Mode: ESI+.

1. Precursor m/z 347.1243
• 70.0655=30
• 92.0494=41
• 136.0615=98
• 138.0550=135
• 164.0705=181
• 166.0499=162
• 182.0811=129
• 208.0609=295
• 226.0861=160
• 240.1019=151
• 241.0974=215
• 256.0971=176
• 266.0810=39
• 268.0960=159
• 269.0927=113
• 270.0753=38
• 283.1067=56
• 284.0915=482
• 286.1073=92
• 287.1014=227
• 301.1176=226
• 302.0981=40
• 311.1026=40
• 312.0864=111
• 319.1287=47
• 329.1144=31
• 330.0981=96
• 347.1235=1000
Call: Ion formula probably C17H19N2O6+. Confidence 0.84. It comes off at 149 s.
Peak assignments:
347.1235: C17H19N2O6+ precursor
330.0981: C17H16NO6+ loss of NH3
329.1144: C17H17N2O5+ loss of H2O
319.1287: C16H19N2O5+ loss of CO
312.0864: C17H14NO5+ loss of H2O + NH3
311.1026: C17H15N2O4+ loss of 2 H2O
301.1176: C16H17N2O4+ loss of CH2O2
286.1073: C16H16NO4+ loss of CH3NO2
284.0915: C16H14NO4+ loss of CH5NO2
283.1067: C16H15N2O3+ loss of CH2O2 + H2O
270.0753: C15H12NO4+ loss of C2H7NO2
269.0927: C15H13N2O3+ loss of C2H6O3
268.0960: C16H14NO3+ loss of CH5NO3
266.0810: C16H12NO3+ loss of CH7NO3
256.0971: C15H14NO3+ loss of C2H5NO3
241.0974: C14H13N2O2+
240.1019: C15H14NO2+
226.0861: C14H12NO2+
208.0609: C10H10NO4+
182.0811: C9H12NO3+
166.0499: C8H8NO3+
164.0705: C9H10NO2+
138.0550: C7H8NO2+
136.0615: C4H10NO4+
92.0494: C6H6N+
70.0655: C4H8N+

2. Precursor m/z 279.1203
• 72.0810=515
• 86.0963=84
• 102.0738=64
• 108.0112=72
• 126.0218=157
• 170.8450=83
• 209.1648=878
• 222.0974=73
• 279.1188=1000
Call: Fragments with one fitting formula: 86.0963 C5H12N+, 72.0810 C4H10N+. Formula: undetermined. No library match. It comes off at 153 s.

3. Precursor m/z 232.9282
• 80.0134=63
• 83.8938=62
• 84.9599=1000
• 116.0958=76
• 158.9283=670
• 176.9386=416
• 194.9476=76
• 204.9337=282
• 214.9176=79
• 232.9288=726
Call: Reads as inorganic or metal-containing ion. Confidence 0.80. It comes off at 153 s.

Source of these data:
Source: Mus musculus
Mass spectrometer: Q Exactive
Preparation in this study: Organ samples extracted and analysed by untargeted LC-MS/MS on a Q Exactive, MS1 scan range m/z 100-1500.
Material: lung
Sex: female
Study: ABX 3D Mouse Plates 22-28
Repository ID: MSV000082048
